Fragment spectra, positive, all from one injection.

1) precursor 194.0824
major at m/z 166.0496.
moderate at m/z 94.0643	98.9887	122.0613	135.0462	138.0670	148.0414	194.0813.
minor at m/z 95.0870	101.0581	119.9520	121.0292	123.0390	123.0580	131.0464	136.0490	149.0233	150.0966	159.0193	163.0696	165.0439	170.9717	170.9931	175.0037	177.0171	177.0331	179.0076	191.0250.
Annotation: Ion formula probably C10H12NO3+. A better scan would help confirm this. tR 4.2 min.

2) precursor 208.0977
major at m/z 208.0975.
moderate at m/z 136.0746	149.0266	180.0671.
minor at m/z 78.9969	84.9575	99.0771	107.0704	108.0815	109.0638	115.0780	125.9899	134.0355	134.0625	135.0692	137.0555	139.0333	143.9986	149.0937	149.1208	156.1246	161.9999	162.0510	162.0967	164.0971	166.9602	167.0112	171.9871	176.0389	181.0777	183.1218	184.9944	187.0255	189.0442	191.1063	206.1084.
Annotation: Ion formula probably C11H14NO3+. tR 4.6 min.

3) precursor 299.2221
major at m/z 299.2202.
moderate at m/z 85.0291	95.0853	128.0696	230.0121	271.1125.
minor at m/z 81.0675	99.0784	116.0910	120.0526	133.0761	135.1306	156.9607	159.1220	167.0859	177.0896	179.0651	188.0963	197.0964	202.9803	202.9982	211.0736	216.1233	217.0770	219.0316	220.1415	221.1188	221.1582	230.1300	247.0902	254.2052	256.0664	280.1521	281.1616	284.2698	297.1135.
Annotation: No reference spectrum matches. Formula: undetermined. By mass alone: 133.0761 C8H9N2+, 95.0853 C7H11+, 85.0291 C4H5O2+. tR 5.0 min.

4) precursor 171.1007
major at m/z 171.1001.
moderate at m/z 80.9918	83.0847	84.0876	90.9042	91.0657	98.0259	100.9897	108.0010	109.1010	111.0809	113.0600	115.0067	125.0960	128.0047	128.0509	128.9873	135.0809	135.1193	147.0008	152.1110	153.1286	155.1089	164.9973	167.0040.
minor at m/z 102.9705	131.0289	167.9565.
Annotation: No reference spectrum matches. Formula: undetermined. Precursor loses 2 H2O to 135.0809, CH2O2 to 125.0960, C2H4O2 to 111.0809. By mass alone: 109.1010 C8H13+. tR 5.0 min.

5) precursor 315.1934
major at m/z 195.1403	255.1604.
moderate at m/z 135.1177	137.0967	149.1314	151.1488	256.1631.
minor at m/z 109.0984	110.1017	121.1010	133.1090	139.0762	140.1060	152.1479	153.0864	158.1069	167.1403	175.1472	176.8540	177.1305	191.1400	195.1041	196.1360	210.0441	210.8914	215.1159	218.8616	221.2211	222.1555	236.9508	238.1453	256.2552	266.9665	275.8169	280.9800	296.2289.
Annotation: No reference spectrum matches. Formula: undetermined. By mass alone: 151.1488 C11H19+, 135.1177 C10H15+. tR 5.7 min.

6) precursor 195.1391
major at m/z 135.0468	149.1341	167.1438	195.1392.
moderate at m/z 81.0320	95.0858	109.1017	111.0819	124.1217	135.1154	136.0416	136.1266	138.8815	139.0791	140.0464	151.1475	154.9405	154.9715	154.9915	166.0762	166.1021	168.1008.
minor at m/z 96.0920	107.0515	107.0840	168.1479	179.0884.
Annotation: Ion formula probably C12H19O2+. tR 6.2 min.

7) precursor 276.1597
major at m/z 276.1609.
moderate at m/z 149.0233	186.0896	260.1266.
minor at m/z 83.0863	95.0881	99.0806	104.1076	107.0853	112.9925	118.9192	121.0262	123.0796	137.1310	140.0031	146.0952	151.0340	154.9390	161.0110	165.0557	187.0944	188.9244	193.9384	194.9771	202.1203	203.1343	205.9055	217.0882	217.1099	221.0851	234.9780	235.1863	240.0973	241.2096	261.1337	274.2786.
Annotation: Ion formula probably C16H22NO3+. tR 7.5 min.

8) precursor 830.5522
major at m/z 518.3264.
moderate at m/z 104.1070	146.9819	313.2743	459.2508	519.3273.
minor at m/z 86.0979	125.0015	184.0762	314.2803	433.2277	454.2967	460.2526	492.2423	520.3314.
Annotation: Ion formula probably C42H82NNaO11P+. (p = 0.59). tR 7.8 min.
Annotated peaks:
- 104.1070 C5H14NO+
- 146.9819 C2H5NaO4P+
- 313.2743 C19H37O3+

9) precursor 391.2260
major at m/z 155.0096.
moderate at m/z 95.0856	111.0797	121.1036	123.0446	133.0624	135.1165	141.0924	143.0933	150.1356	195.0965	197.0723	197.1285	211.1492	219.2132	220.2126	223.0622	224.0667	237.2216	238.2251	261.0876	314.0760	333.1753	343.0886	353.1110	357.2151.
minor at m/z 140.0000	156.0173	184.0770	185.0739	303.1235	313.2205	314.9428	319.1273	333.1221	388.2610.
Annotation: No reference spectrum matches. Formula: undetermined. By mass alone: 143.0933 C5H11N4O+, 141.0924 C8H13O2+, 95.0856 C7H11+. tR 8.0 min.

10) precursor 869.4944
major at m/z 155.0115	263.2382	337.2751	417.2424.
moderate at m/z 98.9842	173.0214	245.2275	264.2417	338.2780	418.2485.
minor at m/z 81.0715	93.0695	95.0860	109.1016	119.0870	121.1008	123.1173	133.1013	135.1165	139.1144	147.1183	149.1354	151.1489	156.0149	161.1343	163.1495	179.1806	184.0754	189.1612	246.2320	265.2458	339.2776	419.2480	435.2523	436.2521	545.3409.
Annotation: Ion formula probably C42H79O14P2+. This ion alone may not settle the call. (p = 0.89). tR 8.2 min.
Annotated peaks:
- 95.0860 C7H11+
- 98.9842 H4O4P+
- 109.1016 C8H13+
- 123.1173 C9H15+
- 133.1013 C10H13+
- 147.1183 C11H15+
- 155.0115 C3H8O5P+
- 163.1495 C12H19+
- 173.0214 C3H10O6P+
- 245.2275 C18H29+
- 263.2382 C18H31O+
- 337.2751 C21H37O3+
- 417.2424 C21H38O6P+
- 435.2523 C21H40O7P+

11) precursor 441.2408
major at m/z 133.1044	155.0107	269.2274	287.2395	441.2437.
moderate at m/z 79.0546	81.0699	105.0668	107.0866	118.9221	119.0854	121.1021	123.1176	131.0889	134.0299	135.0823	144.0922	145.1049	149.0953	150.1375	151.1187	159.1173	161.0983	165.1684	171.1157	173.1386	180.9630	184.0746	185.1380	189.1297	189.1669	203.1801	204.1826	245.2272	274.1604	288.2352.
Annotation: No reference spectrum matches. Formula: undetermined. By mass alone: 159.1173 C12H15+, 123.1176 C9H15+, 121.1021 C9H13+, 119.0854 C9H11+, 107.0866 C8H11+, 81.0699 C6H9+, 79.0546 C6H7+. tR 8.3 min.

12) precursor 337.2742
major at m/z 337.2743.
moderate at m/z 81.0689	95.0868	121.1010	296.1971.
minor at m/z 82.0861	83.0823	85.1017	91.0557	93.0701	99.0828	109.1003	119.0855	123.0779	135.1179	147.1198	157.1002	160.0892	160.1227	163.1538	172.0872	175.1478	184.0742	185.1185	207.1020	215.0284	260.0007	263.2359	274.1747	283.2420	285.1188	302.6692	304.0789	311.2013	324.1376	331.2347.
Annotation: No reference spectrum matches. Formula: undetermined. By mass alone: 135.1179 C10H15+, 121.1010 C9H13+, 119.0855 C9H11+, 95.0868 C7H11+, 93.0701 C7H9+, 85.1017 C6H13+. tR 8.3 min.

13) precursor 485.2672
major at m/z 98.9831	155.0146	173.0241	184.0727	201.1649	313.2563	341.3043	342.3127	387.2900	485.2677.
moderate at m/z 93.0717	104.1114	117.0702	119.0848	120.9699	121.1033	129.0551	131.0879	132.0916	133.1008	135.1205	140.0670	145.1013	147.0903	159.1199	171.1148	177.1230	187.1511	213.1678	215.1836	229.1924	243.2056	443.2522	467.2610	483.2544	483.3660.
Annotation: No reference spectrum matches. Formula: undetermined. Precursor loses H3PO4 to 387.2900. By mass alone: 145.1013 C11H13+, 117.0702 C9H9+. tR 8.5 min.

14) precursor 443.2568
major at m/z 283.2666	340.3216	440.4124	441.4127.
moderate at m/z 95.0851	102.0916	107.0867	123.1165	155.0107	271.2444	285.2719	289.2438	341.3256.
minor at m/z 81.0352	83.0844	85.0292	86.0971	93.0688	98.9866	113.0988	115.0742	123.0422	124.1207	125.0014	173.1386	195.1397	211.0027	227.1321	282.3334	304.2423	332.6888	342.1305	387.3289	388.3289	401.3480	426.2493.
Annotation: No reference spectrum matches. Formula: undetermined. By mass alone: 107.0867 C8H11+, 86.0971 C5H12N+, 85.0292 C4H5O2+. tR 8.7 min.

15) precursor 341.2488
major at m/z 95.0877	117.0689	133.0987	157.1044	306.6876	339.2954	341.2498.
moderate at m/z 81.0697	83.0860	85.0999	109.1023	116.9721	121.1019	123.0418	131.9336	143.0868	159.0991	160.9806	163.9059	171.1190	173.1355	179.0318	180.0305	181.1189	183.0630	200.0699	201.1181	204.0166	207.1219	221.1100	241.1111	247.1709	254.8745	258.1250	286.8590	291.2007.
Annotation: Composition C23H33O2+; not identified further. A better scan would help confirm this. Much of the strong signal is not assigned to this ion. tR 9.1 min.

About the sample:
Organism or sample type: Homo sapiens
Acquired on: maXis 4G
Preparation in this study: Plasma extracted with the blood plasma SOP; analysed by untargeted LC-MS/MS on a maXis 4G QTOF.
Material: blood plasma
Clinical group: healthy
Project: Nobel twin study blood plasma
